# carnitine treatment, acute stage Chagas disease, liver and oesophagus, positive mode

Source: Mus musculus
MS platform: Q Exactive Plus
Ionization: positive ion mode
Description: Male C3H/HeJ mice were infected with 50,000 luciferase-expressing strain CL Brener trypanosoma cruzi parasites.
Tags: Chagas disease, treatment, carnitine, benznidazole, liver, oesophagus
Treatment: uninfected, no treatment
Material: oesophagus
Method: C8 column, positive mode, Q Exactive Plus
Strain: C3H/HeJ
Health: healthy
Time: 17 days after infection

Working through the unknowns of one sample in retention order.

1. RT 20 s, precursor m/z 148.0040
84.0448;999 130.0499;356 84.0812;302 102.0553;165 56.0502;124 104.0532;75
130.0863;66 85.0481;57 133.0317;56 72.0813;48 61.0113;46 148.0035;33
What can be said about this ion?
Best ion formula, uncertain: C2H7NNaO3S+. This ion alone may not settle the call. Some main peaks are unassigned, so the spectrum may be mixed.

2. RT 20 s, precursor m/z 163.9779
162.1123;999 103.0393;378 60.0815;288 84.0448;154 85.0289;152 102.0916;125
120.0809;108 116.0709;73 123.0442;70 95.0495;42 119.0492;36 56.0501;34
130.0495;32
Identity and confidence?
Formula: undetermined. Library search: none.

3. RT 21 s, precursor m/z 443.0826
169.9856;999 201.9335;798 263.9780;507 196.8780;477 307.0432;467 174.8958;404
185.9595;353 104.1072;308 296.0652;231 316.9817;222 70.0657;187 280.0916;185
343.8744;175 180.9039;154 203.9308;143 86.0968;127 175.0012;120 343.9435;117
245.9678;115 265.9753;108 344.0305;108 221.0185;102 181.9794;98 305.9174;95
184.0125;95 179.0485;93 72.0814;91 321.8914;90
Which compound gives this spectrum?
Likely inorganic or metal-containing ion. A better scan would help confirm this.

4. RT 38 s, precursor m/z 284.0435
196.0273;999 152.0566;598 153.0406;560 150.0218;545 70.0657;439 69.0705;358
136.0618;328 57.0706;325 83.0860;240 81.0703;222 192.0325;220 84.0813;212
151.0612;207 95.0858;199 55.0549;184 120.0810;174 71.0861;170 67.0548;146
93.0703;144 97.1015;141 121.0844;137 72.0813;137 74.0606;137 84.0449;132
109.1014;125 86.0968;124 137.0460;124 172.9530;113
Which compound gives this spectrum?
Small ions: 137.0460 C5H5N4O+, 120.0810 C8H10N+, 93.0703 C7H9+, 86.0968 C5H12N+, 84.0813 C5H10N+, 84.0449 C4H6NO+, 83.0860 C6H11+, 81.0703 C6H9+, 74.0606 C3H8NO+, 72.0813 C4H10N+, 71.0861 C5H11+, 70.0657 C4H8N+, 69.0705 C5H9+, 67.0548 C5H7+, 57.0706 C4H9+, 55.0549 C4H7+. Often a marker: 120.0810 (phenylalanine immonium), 84.0813 (lysine or pipecolate immonium), 70.0657 (proline immonium); isomers are possible. Formula: undetermined. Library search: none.

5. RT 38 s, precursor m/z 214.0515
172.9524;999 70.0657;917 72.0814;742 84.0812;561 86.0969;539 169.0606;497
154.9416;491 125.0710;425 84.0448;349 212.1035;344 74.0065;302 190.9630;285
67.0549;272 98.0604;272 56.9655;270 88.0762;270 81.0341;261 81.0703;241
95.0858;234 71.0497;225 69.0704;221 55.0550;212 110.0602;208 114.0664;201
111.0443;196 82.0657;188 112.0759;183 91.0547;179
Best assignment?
Small ions: 112.0759 C6H10NO+, 110.0602 C6H8NO+, 81.0341 C5H5O+. Formula: undetermined. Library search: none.

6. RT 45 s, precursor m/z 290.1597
159.0275;999 85.0288;976 [C4H5O2+] 290.1593;912 [C13H24NO6+ (precursor)] 86.0968;834 [C5H12N+] 268.8904;612 72.0813;539 [C4H10N+]
111.0443;378 [C6H7O2+] 70.0657;336 [C4H8N+] 120.0807;327 [C8H10N+] 84.0812;320 [C5H10N+] 127.0391;238 [C6H7O3+] 250.8794;231
129.0542;199 [C6H9O3+] 60.0816;191 [C3H10N+] 261.0534;157 250.9716;149 60.0450;149 [C2H6NO+] 166.0864;146
55.0549;145 [C4H7+] 84.0447;137 [C4H6NO+] 172.9521;126 56.9654;125 206.9807;124 136.0617;122 [C4H10NO4+]
188.9250;122 69.0706;121 [C5H9+] 201.1243;120 152.0565;119 [C4H10NO5+]
Annotation?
Best ion formula, uncertain: C13H24NO6+.

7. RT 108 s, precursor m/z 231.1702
72.0813;999 [C4H10N+] 86.0968;346 [C5H12N+] 231.1708;117 [C11H23N2O3+ (precursor)] 128.9508;107 55.0550;107 [C4H7+] 105.0699;67 [C8H9+]
91.0547;62 [C7H7+] 84.0813;58 [C5H10N+] 207.0241;57 70.0655;56 [C4H8N+] 55.9351;54 56.9654;53
132.1017;51 [C6H14NO2+ loss of C5H9NO] 84.9601;49 146.9614;48 85.0288;47 [C4H5O2+] 73.0847;47 81.0703;47 [C6H9+]
69.0702;46 [C5H9+] 161.9610;44 67.0547;41 [C5H7+] 95.0857;39 174.9845;37 116.0707;37
142.0858;35 131.0855;32 93.0701;32 71.0496;31
Annotation?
C11H23N2O3+; most likely C11H22N2O3 as [M+H]+. No structure assigned. Likely class: Carboxylic acids and derivatives. A better scan would help confirm this.
Candidates for C11H22N2O3 [M+H]+, with the chance of each: ValylIsoleucine, CCC(C)C(NC(=O)C(N)C(C)C)C(=O)O (6%) | Valylleucine, CC(C)CC(NC(=O)C(N)C(C)C)C(=O)O (6%) | not listed (88%)

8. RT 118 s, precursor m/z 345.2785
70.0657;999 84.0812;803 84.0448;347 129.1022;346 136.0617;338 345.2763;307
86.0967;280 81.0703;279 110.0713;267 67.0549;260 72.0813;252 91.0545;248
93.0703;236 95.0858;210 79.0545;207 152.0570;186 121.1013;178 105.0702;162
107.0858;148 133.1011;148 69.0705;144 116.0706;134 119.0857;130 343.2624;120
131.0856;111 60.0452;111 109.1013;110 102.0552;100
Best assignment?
Small ions: 133.1011 C10H13+, 131.0856 C10H11+, 121.1013 C9H13+, 119.0857 C9H11+, 116.0706 C5H10NO2+, 110.0713 C5H8N3+, 109.1013 C8H13+, 107.0858 C8H11+, 105.0702 C8H9+, 102.0552 C4H8NO2+, 95.0858 C7H11+, 93.0703 C7H9+, 91.0545 C7H7+, 86.0967 C5H12N+, 84.0812 C5H10N+, 84.0448 C4H6NO+, 81.0703 C6H9+, 79.0545 C6H7+, 72.0813 C4H10N+, 70.0657 C4H8N+, 69.0705 C5H9+, 67.0549 C5H7+, 60.0452 C2H6NO+. Often a marker: 110.0713 (histidine immonium), 91.0545 (benzyl or tropylium), 86.0967 (leucine or isoleucine immonium); isomers are possible. Formula: undetermined. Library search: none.

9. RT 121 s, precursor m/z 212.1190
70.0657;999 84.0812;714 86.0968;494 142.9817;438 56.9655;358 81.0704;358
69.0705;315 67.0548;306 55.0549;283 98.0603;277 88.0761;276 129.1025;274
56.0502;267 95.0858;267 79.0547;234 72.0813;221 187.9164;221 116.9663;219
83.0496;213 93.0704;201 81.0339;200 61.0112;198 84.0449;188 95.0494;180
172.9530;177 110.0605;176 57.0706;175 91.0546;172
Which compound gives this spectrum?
Small ions: 95.0858 C7H11+, 93.0704 C7H9+, 91.0546 C7H7+, 86.0968 C5H12N+, 84.0812 C5H10N+, 81.0704 C6H9+, 79.0547 C6H7+, 72.0813 C4H10N+, 70.0657 C4H8N+, 69.0705 C5H9+, 67.0548 C5H7+, 57.0706 C4H9+, 56.0502 C3H6N+, 55.0549 C4H7+. Often a marker: 91.0546 (benzyl or tropylium), 86.0968 (leucine or isoleucine immonium), 84.0812 (lysine or pipecolate immonium); isomers are possible. Formula: undetermined. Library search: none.

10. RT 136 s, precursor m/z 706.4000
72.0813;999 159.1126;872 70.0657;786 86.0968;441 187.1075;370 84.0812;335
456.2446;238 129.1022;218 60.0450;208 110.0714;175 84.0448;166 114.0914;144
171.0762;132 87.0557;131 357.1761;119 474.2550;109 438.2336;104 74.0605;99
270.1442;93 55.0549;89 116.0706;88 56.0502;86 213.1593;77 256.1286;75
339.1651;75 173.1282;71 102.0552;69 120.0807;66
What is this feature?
Small ions: 171.0762 C7H11N2O3+, 120.0807 C8H10N+, 116.0706 C5H10NO2+, 114.0914 C6H12NO+, 110.0714 C5H8N3+, 102.0552 C4H8NO2+, 87.0557 C3H7N2O+, 86.0968 C5H12N+, 84.0812 C5H10N+, 84.0448 C4H6NO+, 74.0605 C3H8NO+, 72.0813 C4H10N+, 70.0657 C4H8N+, 60.0450 C2H6NO+, 56.0502 C3H6N+, 55.0549 C4H7+. Often a marker: 110.0714 (histidine immonium), 86.0968 (leucine or isoleucine immonium), 84.0812 (lysine or pipecolate immonium); isomers are possible. Formula: undetermined. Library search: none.

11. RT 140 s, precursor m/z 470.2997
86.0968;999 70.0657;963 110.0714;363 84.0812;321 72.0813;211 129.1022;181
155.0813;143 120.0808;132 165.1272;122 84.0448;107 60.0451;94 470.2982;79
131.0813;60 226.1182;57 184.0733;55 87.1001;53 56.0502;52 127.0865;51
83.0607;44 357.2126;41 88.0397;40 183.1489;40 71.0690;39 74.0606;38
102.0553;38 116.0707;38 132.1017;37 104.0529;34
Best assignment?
Small ions: 131.0813 C5H11N2O2+, 120.0808 C8H10N+, 110.0714 C5H8N3+, 86.0968 C5H12N+, 84.0812 C5H10N+, 84.0448 C4H6NO+, 72.0813 C4H10N+, 70.0657 C4H8N+, 60.0451 C2H6NO+, 56.0502 C3H6N+. Often a marker: 110.0714 (histidine immonium), 84.0812 (lysine or pipecolate immonium), 70.0657 (proline immonium); isomers are possible. Ranked ion formulas (unconfirmed): C27H40N3O4+ (94% of fragment height). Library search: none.

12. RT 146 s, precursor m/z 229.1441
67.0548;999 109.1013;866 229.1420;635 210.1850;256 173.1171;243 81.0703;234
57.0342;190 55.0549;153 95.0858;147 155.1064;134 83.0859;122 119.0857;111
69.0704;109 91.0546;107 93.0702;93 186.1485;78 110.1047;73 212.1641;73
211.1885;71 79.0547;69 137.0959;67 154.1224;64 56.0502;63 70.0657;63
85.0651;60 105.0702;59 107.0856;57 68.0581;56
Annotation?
Losses from the precursor: C6H10O4 to 83.0859. Small ions: 109.1013 C8H13+, 107.0856 C8H11+, 95.0858 C7H11+, 93.0702 C7H9+, 85.0651 C5H9O+, 83.0859 C6H11+, 81.0703 C6H9+, 79.0547 C6H7+, 70.0657 C4H8N+, 69.0704 C5H9+, 67.0548 C5H7+, 57.0342 C3H5O+, 56.0502 C3H6N+, 55.0549 C4H7+. Ranked ion formulas (unconfirmed): C12H21O4+ (81% of fragment height). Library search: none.

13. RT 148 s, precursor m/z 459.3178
86.0969;999 [C5H12N+] 247.1651;453 [C11H23N2O4+] 72.0813;399 [C4H10N+] 70.0657;294 [C4H8N+] 110.0717;276 [C5H8N3+] 84.0813;248 [C5H10N+]
184.0732;225 [C9H12O4+•] 146.1171;215 [C7H16NO2+] 185.1648;202 [C10H21N2O+] 84.0448;188 [C4H6NO+] 74.0606;183 [C3H8NO+] 213.1594;180 [C11H21N2O2+]
120.0810;147 [C8H10N+] 91.0545;129 [C7H7+] 104.1073;122 [C5H14NO+] 129.1022;74 [C6H13N2O+] 81.0703;70 [C6H9+] 76.0223;61
95.0858;60 [C7H11+] 87.1002;54 69.0705;53 [C5H9+] 56.0502;44 [C3H6N+] 109.0649;44 [C7H9O+] 237.1236;43 [C12H17N2O3+]
201.1233;43 [C9H17N2O3+] 93.0702;42 [C7H9+] 130.0504;41 [C5H8NO3+] 81.0341;40
What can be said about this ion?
C22H43N4O6+; most likely C22H42N4O6 as [M+H]+. No structure assigned. Likely class: Polypeptides.

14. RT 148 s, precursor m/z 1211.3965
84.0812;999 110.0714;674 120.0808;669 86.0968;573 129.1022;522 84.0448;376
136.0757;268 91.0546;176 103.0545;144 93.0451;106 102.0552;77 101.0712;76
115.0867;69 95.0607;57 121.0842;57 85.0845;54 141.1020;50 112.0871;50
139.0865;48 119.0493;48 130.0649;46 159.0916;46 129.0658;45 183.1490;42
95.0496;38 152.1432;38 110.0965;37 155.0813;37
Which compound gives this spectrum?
Small ions: 120.0808 C8H10N+, 115.0867 C5H11N2O+, 110.0714 C5H8N3+, 103.0545 C8H7+, 102.0552 C4H8NO2+, 101.0712 C4H9N2O+, 95.0607 C5H7N2+, 93.0451 C5H5N2+, 91.0546 C7H7+, 86.0968 C5H12N+, 84.0812 C5H10N+, 84.0448 C4H6NO+. Often a marker: 120.0808 (phenylalanine immonium), 110.0714 (histidine immonium), 91.0546 (benzyl or tropylium); isomers are possible. Formula: undetermined. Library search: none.

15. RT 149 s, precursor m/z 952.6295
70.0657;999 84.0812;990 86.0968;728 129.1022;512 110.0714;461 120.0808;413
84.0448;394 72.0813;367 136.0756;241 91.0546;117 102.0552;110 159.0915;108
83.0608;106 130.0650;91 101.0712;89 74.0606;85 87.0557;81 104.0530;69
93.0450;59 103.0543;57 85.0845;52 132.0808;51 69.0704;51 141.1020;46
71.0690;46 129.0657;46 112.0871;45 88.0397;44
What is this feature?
Small ions: 159.0915 C10H11N2+, 132.0808 C9H10N+, 130.0650 C9H8N+, 120.0808 C8H10N+, 110.0714 C5H8N3+, 103.0543 C8H7+, 102.0552 C4H8NO2+, 101.0712 C4H9N2O+, 93.0450 C5H5N2+, 91.0546 C7H7+, 87.0557 C3H7N2O+, 86.0968 C5H12N+, 84.0812 C5H10N+, 84.0448 C4H6NO+, 83.0608 C4H7N2+, 74.0606 C3H8NO+, 72.0813 C4H10N+, 70.0657 C4H8N+, 69.0704 C5H9+. Often a marker: 120.0808 (phenylalanine immonium), 110.0714 (histidine immonium), 86.0968 (leucine or isoleucine immonium); isomers are possible. Formula: undetermined. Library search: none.
